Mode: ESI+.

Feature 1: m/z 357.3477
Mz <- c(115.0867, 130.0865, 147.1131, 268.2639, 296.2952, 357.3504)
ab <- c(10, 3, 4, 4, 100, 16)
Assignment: C21H45N2O2+; most likely C21H44N2O2 as [M+H]+. No structure assigned. Retention 8.1 min.
Peaks:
  m/z 357.3504 precursor
  m/z 296.2952 C19H38NO+
  m/z 115.0867 C5H11N2O+
Chance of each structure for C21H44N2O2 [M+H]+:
  3-(hexadecanoylamino)-N,N-dimethylpropan-1-amine oxide, CCCCCCCCCCCCCCCC(=O)NCCC[N+](C)(C)[O-], p=0.15
  N-[3-(2-hydroxyethylamino)propyl]hexadecanamide, CCCCCCCCCCCCCCCC(=O)NCCCNCCO, p=0.07
  something else, p=0.78

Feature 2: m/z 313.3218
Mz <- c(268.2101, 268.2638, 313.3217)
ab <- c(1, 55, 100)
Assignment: C19H41N2O+; most likely C19H40N2O as [M+H]+. No structure assigned. A better scan would help confirm this. Retention 7.5 min.
Peaks:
  m/z 313.3217 precursor
  m/z 268.2638 C17H34NO+
Chance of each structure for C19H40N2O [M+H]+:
  N-[3-(dimethylamino)propyl]tetradecanamide, CCCCCCCCCCCCCC(=O)NCCCN(C)C, p=0.35
  N-[2-(dimethylamino)ethyl]pentadecanamide, CCCCCCCCCCCCCCC(=O)NCCN(C)C, p=0.14
  N-[2-(dimethylamino)ethyl]-N-methyltetradecanamide, CCCCCCCCCCCCCC(=O)N(C)CCN(C)C, p=0.06
  N-[3-(dimethylamino)propyl]-2-hexyloctanamide, CCCCCCC(CCCCCC)C(=O)NCCCN(C)C, p=0.05
  something else, p=0.40

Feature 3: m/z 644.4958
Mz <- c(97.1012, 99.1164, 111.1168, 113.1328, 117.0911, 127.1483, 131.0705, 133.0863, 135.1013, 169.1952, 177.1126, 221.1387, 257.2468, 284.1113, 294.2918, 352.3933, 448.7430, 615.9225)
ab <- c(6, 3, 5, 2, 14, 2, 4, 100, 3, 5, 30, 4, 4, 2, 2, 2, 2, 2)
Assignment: Tentatively CCCCCCCCCCCCOCCOCCOCCOCCOCCOCCOCCOCCOCCOCCO or a related isomer (C32H66O11, [M+NH4]+). Likely class: Organooxygen compounds. Retention 7.1 min.
Peaks:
  m/z 221.1387 C10H21O5+
  m/z 177.1126 C8H17O4+
  m/z 169.1952 C12H25+
  m/z 133.0863 C6H13O3+
  m/z 117.0911 C6H13O2+
  m/z 111.1168 C8H15+
  m/z 97.1012 C7H13+
Chance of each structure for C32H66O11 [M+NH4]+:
  CCCCCCCCCCCCOCCOCCOCCOCCOCCOCCOCCOCCOCCOCCO, p=0.69
  something else, p=0.31

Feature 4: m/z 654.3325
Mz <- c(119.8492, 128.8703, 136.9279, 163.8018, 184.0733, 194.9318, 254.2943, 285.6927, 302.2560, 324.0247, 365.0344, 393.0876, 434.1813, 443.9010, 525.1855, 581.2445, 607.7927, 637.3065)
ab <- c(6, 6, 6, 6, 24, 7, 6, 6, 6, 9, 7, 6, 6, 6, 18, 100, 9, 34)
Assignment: Best ion formula, uncertain: C33H54NO8P2+. This spectrum alone may not be enough to confirm it. Retention 8.0 min.
Peaks:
  m/z 637.3065 C33H51O8P2+
  m/z 581.2445 C29H43O8P2+
  m/z 393.0876 C15H23O8P2+
  m/z 184.0733 C5H15NO4P+

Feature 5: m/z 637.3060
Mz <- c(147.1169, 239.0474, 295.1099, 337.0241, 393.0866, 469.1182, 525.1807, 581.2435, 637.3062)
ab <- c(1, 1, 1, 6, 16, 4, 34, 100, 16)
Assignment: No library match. Formula candidates: C28H46N4NaO11+ 0.35. Precursor loses C4H8 to 581.2435. Retention 8.0 min.

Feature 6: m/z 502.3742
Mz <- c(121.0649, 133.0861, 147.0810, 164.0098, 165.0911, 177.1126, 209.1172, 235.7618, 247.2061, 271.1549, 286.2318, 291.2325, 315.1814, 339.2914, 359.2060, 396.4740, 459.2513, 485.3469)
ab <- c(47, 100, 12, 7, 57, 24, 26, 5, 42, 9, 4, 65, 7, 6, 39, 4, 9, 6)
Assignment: Tentatively CCCCCCCCCc1ccc(OCCOCCOCCOCCOCCOCCO)cc1 or a related isomer (C27H48O7, [M+NH4]+). Retention 7.8 min.
Peaks:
  m/z 485.3469 C27H49O7+
  m/z 359.2060 C18H31O7+
  m/z 315.1814 C16H27O6+
  m/z 271.1549 C14H23O5+
  m/z 247.2061 C17H27O+
  m/z 209.1172 C12H17O3+
  m/z 165.0911 C10H13O2+
  m/z 147.0810 C10H11O+
  m/z 121.0649 C8H9O+
Chance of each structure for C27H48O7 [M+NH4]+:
  CCCCCCCCCc1ccc(OCCOCCOCCOCCOCCOCCO)cc1, p=0.37
  CCCCCCC(C)(C)c1ccc(OCCOCCOCCOCCOCCOCCO)cc1, p=0.29
  CCC(C)CCC(CC)c1ccc(OCCOCCOCCOCCOCCOCCO)cc1, p=0.04
  something else, p=0.30

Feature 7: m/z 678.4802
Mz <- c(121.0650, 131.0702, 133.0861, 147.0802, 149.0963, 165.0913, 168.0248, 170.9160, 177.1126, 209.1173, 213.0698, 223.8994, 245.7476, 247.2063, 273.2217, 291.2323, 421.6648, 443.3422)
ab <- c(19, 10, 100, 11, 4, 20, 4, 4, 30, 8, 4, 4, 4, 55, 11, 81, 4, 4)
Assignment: Tentatively CCCCCCCCCc1ccc(OCCOCCOCCOCCOCCOCCOCCOCCOCCOCCO)cc1 or a related isomer (C35H64O11, [M+NH4]+). Likely class: Phenol ethers. Retention 7.2 min.
Peaks:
  m/z 291.2323 C19H31O2+
  m/z 273.2217 C19H29O+
  m/z 247.2063 C17H27O+
  m/z 213.0698 C17H9+
  m/z 209.1173 C12H17O3+
  m/z 177.1126 C8H17O4+
  m/z 165.0913 C10H13O2+
  m/z 149.0963 C10H13O+
  m/z 147.0802 C10H11O+
  m/z 133.0861 C6H13O3+
  m/z 131.0702 C6H11O3+
  m/z 121.0650 C8H9O+
Chance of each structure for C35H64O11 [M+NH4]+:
  CCCCCCCCCc1ccc(OCCOCCOCCOCCOCCOCCOCCOCCOCCOCCO)cc1, p=0.34
  CC(C)CC(C)CC(C)c1ccc(OCCOCCOCCOCCOCCOCCOCCOCCOCCOCCO)cc1, p=0.06
  CCC(C)CCC(CC)c1ccc(OCCOCCOCCOCCOCCOCCOCCOCCOCCOCCO)cc1, p=0.06
  CCCCCCC(C)(C)c1ccc(OCCOCCOCCOCCOCCOCCOCCOCCOCCOCCO)cc1, p=0.04
  CC(C)CCCCCCc1ccc(OCCOCCOCCOCCOCCOCCOCCOCCOCCOCCO)cc1, p=0.03
  something else, p=0.47

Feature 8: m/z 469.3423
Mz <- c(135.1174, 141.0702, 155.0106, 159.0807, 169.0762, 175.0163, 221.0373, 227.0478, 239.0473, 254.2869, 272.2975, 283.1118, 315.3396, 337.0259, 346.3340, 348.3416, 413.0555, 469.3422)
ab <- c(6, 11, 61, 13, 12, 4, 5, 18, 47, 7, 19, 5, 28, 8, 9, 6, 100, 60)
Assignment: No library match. Formula: undetermined. Low-mass fragments fit 141.0702 C11H9+, 135.1174 C10H15+. Retention 8.2 min.

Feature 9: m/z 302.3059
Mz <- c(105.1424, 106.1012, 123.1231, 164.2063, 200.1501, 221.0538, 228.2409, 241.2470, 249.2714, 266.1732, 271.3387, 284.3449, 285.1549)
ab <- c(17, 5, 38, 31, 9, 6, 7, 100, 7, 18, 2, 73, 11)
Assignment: Best ion formula, uncertain: C18H40NO2+. Much of the strong signal is not assigned to this ion. Retention 7.3 min.

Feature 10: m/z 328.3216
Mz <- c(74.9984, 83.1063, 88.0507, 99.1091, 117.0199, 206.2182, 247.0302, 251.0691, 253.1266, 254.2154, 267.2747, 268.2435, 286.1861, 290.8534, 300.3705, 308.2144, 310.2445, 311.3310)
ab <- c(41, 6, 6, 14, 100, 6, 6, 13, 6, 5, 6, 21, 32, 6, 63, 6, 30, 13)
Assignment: Best ion formula, uncertain: C20H42NO2+. Much of the strong signal is not assigned to this ion. Retention 7.2 min.

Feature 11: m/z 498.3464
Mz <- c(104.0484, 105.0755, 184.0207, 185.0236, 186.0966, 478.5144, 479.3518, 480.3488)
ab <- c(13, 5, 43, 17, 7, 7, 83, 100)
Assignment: Best ion formula, uncertain: C24H51NO7P+. What was isolated is the M+2 isotope of that ion. Retention 7.7 min.

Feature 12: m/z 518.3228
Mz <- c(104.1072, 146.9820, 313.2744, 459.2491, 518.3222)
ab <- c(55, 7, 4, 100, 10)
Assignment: Likely the lipid LPC 16:0 (C24H50NO7P, [M+Na]+). Retention 7.7 min.
Peaks:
  m/z 518.3222 precursor
  m/z 459.2491 C21H41NaO7P+
  m/z 146.9820 C2H5NaO4P+
  m/z 104.1072 C5H14NO+

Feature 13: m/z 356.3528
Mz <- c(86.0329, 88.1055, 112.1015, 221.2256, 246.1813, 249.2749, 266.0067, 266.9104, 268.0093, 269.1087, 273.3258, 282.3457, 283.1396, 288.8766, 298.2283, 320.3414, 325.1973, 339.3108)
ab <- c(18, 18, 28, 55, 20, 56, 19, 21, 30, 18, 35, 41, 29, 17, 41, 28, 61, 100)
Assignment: Best ion formula, uncertain: C22H46NO2+. Much of the strong signal is not assigned to this ion. Retention 7.5 min.

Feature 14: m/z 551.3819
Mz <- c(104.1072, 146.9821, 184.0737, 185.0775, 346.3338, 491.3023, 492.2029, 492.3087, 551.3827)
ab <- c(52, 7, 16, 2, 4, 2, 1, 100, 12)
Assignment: Best ion formula, uncertain: C32H52N2NaO4+. This ion alone may not settle the call. Retention 7.8 min.
Peaks:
  m/z 551.3827 precursor
  m/z 492.3087 C29H43NNaO4+
  m/z 184.0737 C10H11NNaO+
  m/z 104.1072 C5H14NO+

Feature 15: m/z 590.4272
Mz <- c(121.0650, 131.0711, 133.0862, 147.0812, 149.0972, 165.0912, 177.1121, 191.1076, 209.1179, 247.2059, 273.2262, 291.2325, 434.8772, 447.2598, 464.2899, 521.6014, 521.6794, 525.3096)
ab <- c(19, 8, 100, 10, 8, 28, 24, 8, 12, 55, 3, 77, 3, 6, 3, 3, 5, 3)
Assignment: Tentatively CCCCCCCCCc1ccc(OCCOCCOCCOCCOCCOCCOCCOCCO)cc1 or a related isomer (C31H56O9, [M+NH4]+). Retention 7.5 min.
Peaks:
  m/z 447.2598 C22H39O9+
  m/z 291.2325 C19H31O2+
  m/z 247.2059 C17H27O+
  m/z 209.1179 C12H17O3+
  m/z 191.1076 C12H15O2+
  m/z 165.0912 C10H13O2+
  m/z 149.0972 C10H13O+
  m/z 147.0812 C10H11O+
  m/z 131.0711 C6H11O3+
  m/z 121.0650 C8H9O+
Chance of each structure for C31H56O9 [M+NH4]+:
  CCCCCCCCCc1ccc(OCCOCCOCCOCCOCCOCCOCCOCCO)cc1, p=0.29
  CCC(C)CCC(CC)c1ccc(OCCOCCOCCOCCOCCOCCOCCOCCO)cc1, p=0.04
  CCCCCCC(C)(C)c1ccc(OCCOCCOCCOCCOCCOCCOCCOCCO)cc1, p=0.04
  CCCCC(CCCC)c1ccc(OCCOCCOCCOCCOCCOCCOCCOCCO)cc1, p=0.03
  something else, p=0.60

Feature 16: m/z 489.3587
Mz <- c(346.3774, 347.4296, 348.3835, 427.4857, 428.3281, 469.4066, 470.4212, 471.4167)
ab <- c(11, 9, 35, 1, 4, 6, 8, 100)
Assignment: Best ion formula, uncertain: C30H49O5+. A better scan would help confirm this. Much of the strong signal is not assigned to this ion. Retention 8.1 min.

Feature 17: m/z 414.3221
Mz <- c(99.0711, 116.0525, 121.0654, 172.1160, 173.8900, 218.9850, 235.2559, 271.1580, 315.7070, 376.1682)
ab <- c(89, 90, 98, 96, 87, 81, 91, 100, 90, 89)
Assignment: The ion is C23H44NO5+. A better scan would help confirm this. Retention 7.2 min.

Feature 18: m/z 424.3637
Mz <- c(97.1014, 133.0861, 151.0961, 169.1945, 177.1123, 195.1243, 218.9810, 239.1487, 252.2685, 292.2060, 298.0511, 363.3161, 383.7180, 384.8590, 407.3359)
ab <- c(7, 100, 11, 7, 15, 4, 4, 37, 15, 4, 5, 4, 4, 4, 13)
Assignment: Likely Laureth-5, CCCCCCCCCCCCOCCOCCOCCOCCOCCO or a close isomer (C22H46O6, [M+NH4]+). Likely class: Organooxygen compounds. Retention 7.7 min.
Peaks:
  m/z 407.3359 C22H47O6+
  m/z 239.1487 C10H23O6+
  m/z 169.1945 C12H25+
  m/z 151.0961 C6H15O4+
  m/z 97.1014 C7H13+
Chance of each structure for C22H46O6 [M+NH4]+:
  Laureth-5, CCCCCCCCCCCCOCCOCCOCCOCCOCCO, p=0.76
  something else, p=0.24

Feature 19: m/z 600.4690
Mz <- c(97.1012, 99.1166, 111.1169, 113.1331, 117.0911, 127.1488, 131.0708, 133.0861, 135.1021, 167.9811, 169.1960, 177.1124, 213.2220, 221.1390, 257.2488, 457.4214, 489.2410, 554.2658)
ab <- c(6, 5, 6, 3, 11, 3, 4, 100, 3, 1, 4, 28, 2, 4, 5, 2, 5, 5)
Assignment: Likely Polidocanol, CCCCCCCCCCCCOCCOCCOCCOCCOCCOCCOCCOCCOCCO or a close isomer (C30H62O10, [M+NH4]+). Retention 7.2 min.
Peaks:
  m/z 257.2488 C16H33O2+
  m/z 221.1390 C10H21O5+
  m/z 177.1124 C8H17O4+
  m/z 133.0861 C6H13O3+
  m/z 131.0708 C6H11O3+
  m/z 117.0911 C6H13O2+
  m/z 111.1169 C8H15+
  m/z 99.1166 C7H15+
  m/z 97.1012 C7H13+
Chance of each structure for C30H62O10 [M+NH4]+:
  Polidocanol, CCCCCCCCCCCCOCCOCCOCCOCCOCCOCCOCCOCCOCCO, p=0.75
  something else, p=0.25

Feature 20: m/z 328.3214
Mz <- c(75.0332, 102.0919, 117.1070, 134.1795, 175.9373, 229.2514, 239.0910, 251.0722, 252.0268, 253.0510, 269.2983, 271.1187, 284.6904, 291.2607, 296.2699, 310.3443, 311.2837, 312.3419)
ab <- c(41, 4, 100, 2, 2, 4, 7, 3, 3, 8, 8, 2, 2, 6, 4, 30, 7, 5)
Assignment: The ion is C20H42NO2+. Much of the strong signal is not assigned to this ion. Retention 7.7 min.

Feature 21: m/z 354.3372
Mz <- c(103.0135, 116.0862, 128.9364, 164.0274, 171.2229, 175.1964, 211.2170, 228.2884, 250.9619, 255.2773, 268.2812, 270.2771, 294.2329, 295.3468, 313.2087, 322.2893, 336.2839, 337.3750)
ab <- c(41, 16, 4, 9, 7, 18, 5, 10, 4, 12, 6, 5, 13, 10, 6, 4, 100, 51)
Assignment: Best ion formula, uncertain: C22H44NO2+. Much of the strong signal is not assigned to this ion. Retention 7.8 min.

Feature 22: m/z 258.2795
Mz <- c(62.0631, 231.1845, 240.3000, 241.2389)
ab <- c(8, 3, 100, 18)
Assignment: Best ion formula, uncertain: C16H36NO+. Much of the strong signal is not assigned to this ion. Retention 7.5 min.

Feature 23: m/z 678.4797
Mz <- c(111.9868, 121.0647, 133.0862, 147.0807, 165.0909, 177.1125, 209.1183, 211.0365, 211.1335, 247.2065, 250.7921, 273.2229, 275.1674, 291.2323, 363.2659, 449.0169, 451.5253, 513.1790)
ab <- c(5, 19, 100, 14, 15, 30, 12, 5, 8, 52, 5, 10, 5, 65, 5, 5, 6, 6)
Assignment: Tentatively CCCCCCCCCc1ccc(OCCOCCOCCOCCOCCOCCOCCOCCOCCOCCO)cc1 or a related isomer (C35H64O11, [M+NH4]+). Retention 7.5 min.
Peaks:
  m/z 291.2323 C19H31O2+
  m/z 247.2065 C17H27O+
  m/z 211.1335 C12H19O3+
  m/z 209.1183 C12H17O3+
  m/z 177.1125 C8H17O4+
  m/z 165.0909 C10H13O2+
  m/z 147.0807 C10H11O+
  m/z 133.0862 C6H13O3+
  m/z 121.0647 C8H9O+
Chance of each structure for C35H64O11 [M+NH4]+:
  CCCCCCCCCc1ccc(OCCOCCOCCOCCOCCOCCOCCOCCOCCOCCO)cc1, p=0.34
  CC(C)CC(C)CC(C)c1ccc(OCCOCCOCCOCCOCCOCCOCCOCCOCCOCCO)cc1, p=0.06
  CCC(C)CCC(CC)c1ccc(OCCOCCOCCOCCOCCOCCOCCOCCOCCOCCO)cc1, p=0.06
  CCCCCCC(C)(C)c1ccc(OCCOCCOCCOCCOCCOCCOCCOCCOCCOCCO)cc1, p=0.04
  CC(C)CCCCCCc1ccc(OCCOCCOCCOCCOCCOCCOCCOCCOCCOCCO)cc1, p=0.03
  something else, p=0.47

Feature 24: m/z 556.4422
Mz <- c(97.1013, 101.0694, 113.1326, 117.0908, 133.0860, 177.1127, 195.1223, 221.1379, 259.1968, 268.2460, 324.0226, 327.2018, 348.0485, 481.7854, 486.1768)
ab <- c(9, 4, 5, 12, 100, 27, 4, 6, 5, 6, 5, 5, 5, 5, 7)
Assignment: Tentatively Octaethylene glycol monododecyl ether, CCCCCCCCCCCCOCCOCCOCCOCCOCCOCCOCCOCCO or a related isomer (C28H58O9, [M+NH4]+). Retention 7.4 min.
Peaks:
  m/z 327.2018 C14H31O8+
  m/z 221.1379 C10H21O5+
  m/z 195.1223 C8H19O5+
  m/z 177.1127 C8H17O4+
  m/z 133.0860 C6H13O3+
  m/z 117.0908 C6H13O2+
  m/z 113.1326 C8H17+
  m/z 97.1013 C7H13+
Chance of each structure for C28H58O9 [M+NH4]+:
  Octaethylene glycol monododecyl ether, CCCCCCCCCCCCOCCOCCOCCOCCOCCOCCOCCOCCO, p=0.68
  something else, p=0.32

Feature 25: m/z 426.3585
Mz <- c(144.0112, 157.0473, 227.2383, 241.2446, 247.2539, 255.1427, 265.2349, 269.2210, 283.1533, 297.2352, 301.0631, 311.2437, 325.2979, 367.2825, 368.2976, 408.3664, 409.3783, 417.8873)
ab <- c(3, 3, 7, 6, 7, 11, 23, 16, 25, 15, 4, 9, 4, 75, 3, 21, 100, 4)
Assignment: Best ion formula, uncertain: C25H48NO4+. A better scan would help confirm this. Much of the strong signal is not assigned to this ion. Retention 7.7 min.

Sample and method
Sample origin: Homo sapiens
MS platform: LTQ Orbitrap Velos
Material: cells
Treatment: viral protein NSP10 plasmid
Strain: HEK293T
Time: 48 h
Project: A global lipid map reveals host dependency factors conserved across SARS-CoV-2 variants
